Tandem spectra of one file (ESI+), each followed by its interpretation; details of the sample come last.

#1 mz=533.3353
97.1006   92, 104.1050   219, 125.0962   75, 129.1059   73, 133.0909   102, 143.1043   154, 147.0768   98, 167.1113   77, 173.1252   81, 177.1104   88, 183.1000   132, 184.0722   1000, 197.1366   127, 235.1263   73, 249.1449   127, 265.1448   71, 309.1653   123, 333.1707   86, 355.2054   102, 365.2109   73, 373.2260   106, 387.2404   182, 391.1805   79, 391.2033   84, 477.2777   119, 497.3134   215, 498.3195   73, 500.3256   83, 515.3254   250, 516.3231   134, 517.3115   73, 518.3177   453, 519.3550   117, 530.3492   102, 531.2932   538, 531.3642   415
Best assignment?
Mass differences fit H2O to 515.3254, 2 H2O to 497.3134. Low-mass fragments fit 125.0962 C8H13O+, 97.1006 C7H13+. Retention time: 4.7 min.

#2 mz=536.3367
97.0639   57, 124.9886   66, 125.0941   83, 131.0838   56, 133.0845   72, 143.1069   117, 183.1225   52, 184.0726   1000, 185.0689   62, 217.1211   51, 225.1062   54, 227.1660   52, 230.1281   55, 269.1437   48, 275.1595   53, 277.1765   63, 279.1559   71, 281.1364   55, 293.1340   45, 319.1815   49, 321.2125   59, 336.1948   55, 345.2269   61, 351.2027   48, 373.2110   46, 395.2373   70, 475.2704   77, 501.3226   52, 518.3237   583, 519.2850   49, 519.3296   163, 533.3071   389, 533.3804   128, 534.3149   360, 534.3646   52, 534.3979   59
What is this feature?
Ion C26H51NO8P+, likely [M+H]+ of C26H50NO8P; structure open. This scan alone may not settle the call. Estimated probability 0.74. Retention time: 4.6 min.
Peaks: 97.0639 C6H9O+ | 143.1069 C8H15O2+ | 184.0726 C5H15NO4P+ | 217.1211 C14H17O2+ | 518.3237 C26H49NO7P+

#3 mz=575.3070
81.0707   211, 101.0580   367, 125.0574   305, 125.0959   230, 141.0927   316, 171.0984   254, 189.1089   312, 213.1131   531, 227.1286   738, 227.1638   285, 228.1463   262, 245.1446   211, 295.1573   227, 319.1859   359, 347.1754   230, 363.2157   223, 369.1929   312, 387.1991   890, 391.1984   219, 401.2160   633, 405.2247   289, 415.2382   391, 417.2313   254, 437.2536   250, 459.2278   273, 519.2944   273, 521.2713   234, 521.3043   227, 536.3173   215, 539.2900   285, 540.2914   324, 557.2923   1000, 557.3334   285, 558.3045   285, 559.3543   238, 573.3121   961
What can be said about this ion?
Tentative composition C28H47O12+. This scan alone may not settle the call. Retention time: 4.7 min.

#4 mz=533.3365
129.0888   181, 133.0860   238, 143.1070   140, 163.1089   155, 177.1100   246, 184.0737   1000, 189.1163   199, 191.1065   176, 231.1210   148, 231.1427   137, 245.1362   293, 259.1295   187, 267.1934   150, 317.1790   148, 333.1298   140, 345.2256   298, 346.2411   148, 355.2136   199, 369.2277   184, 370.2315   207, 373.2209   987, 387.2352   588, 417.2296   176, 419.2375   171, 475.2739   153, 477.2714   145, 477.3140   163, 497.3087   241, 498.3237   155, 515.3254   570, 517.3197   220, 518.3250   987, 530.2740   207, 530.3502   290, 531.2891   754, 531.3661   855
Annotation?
Mass differences fit H2O to 515.3254. Low-mass fragments fit 143.1070 C8H15O2+, 133.0860 C6H13O3+. Possible markers: 133.0860 (polyethylene glycol unit). Formula candidates: C25H49N4O6S+ 0.26. Retention time: 4.7 min.

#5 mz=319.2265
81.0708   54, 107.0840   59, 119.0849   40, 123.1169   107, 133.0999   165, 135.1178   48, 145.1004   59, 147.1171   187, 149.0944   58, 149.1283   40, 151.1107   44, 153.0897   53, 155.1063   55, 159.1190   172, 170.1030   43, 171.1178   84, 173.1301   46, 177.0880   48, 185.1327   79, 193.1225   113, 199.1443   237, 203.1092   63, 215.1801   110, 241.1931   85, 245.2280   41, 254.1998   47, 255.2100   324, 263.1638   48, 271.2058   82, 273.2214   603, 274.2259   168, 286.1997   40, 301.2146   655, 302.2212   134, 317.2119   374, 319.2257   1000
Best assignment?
Ion C20H31O3+, likely [M+H]+ of C20H30O3; structure open. Estimated probability 0.79. Retention time: 4.6 min.
Ranked candidates for C20H30O3 [M+H]+: Steviol, C=C1CC23CCC4C(C)(C(=O)O)CCCC4(C)C2CCC1(O)C3 18% | 12-Hydroxyabietic acid, CC(C)C1=CC2=CCC3C(C)(C(=O)O)CCCC3(C)C2CC1O 4% | C=CC1(C)C=C2CCC3C(C)(C(=O)O)CCCC3(C)C2CC1O 4% | none of these 74%
Peaks: 119.0849 C9H11+ | 123.1169 C9H15+ | 145.1004 C11H13+ | 147.1171 C11H15+ | 151.1107 C10H15O+ | 155.1063 C9H15O2+ | 185.1327 C14H17+ | 193.1225 C12H17O2+ | 255.2100 C19H27+ | 263.1638 C16H23O3+ | 271.2058 C19H27O+ | 273.2214 C19H29O+ | 301.2146 C20H29O2+ | 319.2257 precursor

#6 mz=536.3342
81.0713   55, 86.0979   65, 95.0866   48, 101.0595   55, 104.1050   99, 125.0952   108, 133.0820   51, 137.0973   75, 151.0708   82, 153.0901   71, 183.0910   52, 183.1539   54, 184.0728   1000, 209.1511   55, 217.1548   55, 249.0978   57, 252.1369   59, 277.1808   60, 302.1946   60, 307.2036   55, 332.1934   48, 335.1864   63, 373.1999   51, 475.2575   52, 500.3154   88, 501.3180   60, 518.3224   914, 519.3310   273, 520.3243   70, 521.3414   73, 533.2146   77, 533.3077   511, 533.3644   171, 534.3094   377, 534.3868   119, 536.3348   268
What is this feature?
Ion C26H51NO8P+, likely [M+H]+ of C26H50NO8P; structure open. Estimated probability 0.79. Retention time: 4.7 min.
Peaks: 101.0595 C5H9O2+ | 125.0952 C8H13O+ | 153.0901 C9H13O2+ | 184.0728 C5H15NO4P+ | 252.1369 C17H18NO+ | 302.1946 C15H28NO5+ | 307.2036 C15H32O4P+ | 518.3224 C26H49NO7P+ | 536.3348 precursor

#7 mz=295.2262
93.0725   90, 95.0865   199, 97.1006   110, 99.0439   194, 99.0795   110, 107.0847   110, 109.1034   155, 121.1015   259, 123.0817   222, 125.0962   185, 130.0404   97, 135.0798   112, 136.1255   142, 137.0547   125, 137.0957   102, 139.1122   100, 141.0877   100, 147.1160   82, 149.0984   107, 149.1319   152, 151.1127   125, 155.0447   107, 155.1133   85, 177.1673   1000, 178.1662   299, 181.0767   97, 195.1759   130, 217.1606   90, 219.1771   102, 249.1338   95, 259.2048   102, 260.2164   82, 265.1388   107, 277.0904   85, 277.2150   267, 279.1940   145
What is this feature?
Tentative composition C18H31O3+. Retention time: 4.7 min.

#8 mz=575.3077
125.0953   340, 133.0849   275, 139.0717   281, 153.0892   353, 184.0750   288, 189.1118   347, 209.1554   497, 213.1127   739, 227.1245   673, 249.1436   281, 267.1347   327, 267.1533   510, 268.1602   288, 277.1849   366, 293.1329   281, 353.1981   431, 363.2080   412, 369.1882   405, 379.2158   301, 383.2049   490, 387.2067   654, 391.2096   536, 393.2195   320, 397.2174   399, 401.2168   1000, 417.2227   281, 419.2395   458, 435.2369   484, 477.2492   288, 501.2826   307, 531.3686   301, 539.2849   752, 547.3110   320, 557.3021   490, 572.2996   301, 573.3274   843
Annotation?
Tentative composition C28H47O12+. This scan alone may not settle the call. Much of the strong signal is not assigned to this ion. Retention time: 4.7 min.

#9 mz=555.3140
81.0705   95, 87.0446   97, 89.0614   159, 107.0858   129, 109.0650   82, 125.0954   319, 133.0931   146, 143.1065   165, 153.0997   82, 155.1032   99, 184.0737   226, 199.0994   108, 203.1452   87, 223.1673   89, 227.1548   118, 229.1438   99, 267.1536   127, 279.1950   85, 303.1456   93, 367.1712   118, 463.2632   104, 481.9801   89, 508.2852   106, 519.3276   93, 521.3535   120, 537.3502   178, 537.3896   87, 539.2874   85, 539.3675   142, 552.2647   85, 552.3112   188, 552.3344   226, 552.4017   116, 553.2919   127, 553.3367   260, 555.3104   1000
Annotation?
Low-mass fragments fit 143.1065 C8H15O2+, 109.0650 C7H9O+, 107.0858 C8H11+, 87.0446 C4H7O2+. Retention time: 4.7 min.

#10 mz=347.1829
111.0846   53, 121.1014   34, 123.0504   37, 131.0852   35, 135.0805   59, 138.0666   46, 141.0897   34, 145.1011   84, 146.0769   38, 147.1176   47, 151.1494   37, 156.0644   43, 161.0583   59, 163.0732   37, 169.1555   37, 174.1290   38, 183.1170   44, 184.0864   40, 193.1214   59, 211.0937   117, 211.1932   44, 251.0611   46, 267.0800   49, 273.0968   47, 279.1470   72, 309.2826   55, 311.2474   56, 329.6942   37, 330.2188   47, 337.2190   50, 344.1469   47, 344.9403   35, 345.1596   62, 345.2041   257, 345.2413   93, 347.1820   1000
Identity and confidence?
Low-mass fragments fit 145.1011 C11H13+, 135.0805 C9H11O+, 131.0852 C10H11+, 121.1014 C9H13+. Retention time: 4.7 min.

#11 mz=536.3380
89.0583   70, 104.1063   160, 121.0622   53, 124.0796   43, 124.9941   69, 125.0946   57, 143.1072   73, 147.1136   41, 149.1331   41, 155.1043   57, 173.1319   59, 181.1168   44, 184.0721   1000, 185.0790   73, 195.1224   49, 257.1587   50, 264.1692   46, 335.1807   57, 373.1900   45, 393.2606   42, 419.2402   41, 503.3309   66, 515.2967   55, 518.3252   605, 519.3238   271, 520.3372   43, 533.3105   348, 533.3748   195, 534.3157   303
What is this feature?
Mass differences fit H2O to 518.3252. Low-mass fragments fit 173.1319 C13H17+, 104.1063 C5H14NO+. Possible markers: 104.1063 (choline). Retention time: 4.7 min.

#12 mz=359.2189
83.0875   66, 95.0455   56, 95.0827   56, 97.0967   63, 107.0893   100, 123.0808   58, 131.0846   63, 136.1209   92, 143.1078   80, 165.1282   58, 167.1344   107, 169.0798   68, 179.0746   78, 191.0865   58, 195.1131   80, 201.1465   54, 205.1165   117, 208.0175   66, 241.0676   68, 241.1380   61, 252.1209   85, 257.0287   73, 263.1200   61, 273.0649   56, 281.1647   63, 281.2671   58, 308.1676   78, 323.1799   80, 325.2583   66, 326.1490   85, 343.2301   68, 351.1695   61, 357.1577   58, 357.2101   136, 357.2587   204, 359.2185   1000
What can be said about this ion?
Tentative composition C20H32NaO4+. Retention time: 4.6 min.

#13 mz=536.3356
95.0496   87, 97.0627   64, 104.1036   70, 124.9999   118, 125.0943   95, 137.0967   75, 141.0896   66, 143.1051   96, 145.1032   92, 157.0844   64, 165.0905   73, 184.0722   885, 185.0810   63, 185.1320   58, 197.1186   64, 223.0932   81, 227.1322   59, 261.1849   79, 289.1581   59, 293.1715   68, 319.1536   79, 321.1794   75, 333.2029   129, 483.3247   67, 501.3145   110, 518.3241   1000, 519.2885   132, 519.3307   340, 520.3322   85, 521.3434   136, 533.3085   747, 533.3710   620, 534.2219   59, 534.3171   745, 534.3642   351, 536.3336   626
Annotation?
Tentative composition C26H51NO8P+. This scan alone may not settle the call. Retention time: 4.7 min.

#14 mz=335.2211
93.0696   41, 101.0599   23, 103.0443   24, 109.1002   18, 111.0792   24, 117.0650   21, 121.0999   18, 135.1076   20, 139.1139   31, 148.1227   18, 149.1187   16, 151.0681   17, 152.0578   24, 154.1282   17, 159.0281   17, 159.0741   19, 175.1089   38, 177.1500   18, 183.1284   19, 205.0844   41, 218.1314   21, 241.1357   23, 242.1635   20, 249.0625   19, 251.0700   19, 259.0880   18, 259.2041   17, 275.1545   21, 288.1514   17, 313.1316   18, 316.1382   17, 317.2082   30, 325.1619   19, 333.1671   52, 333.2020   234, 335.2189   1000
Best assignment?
Low-mass fragments fit 117.0650 C4H9N2O2+, 101.0599 C5H9O2+, 93.0696 C7H9+. Retention time: 4.7 min.

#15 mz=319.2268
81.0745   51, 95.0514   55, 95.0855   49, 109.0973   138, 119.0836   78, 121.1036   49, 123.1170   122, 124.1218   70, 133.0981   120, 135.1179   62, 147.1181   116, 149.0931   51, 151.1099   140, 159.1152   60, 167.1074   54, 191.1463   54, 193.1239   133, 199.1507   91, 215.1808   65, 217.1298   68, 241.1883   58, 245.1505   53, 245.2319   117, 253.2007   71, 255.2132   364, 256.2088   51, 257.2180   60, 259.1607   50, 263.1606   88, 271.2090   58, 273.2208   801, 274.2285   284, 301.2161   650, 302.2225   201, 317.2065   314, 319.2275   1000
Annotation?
The ion is C20H31O3+. This scan alone may not settle the call. Estimated probability 0.98. Retention time: 4.6 min.
Peaks: 95.0855 C7H11+ | 123.1170 C9H15+ | 273.2208 C19H29O+ | 274.2285 C19H30O+• | 301.2161 C20H29O2+ | 302.2225 C20H30O2+• | 319.2275 precursor

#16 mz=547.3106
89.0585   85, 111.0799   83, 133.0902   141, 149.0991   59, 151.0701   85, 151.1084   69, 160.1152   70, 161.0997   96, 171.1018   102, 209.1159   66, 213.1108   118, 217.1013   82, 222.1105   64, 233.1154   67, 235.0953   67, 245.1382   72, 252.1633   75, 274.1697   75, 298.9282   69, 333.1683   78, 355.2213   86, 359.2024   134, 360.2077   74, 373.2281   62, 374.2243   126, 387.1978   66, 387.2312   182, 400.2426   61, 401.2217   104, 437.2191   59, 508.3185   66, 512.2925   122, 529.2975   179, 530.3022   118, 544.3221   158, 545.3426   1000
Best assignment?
Mass differences fit H2O to 529.2975. Low-mass fragments fit 171.1018 C9H15O3+. Retention time: 4.6 min.
